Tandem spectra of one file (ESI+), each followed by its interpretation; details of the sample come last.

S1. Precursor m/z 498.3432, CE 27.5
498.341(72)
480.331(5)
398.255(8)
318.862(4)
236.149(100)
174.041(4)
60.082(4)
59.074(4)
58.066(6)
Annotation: Best ion formula, uncertain: C27H48NO7+.
Annotated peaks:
m/z 498.341 C27H48NO7+ (precursor)
m/z 398.255 C21H36NO6+
m/z 236.149 C10H22NO5+
m/z 58.066 C3H8N+

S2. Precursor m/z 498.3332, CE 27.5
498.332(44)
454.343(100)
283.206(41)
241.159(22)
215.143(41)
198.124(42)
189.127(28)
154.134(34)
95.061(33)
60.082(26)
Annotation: Best ion formula, uncertain: C29H44N3O4+. Class: Pyridines and derivatives.
Annotated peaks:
m/z 498.332 C29H44N3O4+ (precursor)
m/z 454.343 C28H44N3O2+ (CO2 lost)
m/z 283.206 C20H27O+
m/z 241.159 C17H21O+
m/z 215.143 C15H19O+
m/z 198.124 C9H16N3O2+
m/z 189.127 C13H17O+
m/z 154.134 C8H16N3+
m/z 95.061 C5H7N2+
m/z 60.082 C3H10N+

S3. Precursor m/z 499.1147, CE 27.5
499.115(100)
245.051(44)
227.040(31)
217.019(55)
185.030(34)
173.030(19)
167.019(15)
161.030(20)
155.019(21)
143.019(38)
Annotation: Ranked ion formulas (unconfirmed): C22H24N2NaO8S+ 0.09.

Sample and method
Organism listed for the study: Selaginella moellendorffii
Instrument: Q Exactive
Dataset: Reference metabolome of Selaginella moellendorffii, several tissues, redundant spectra removed
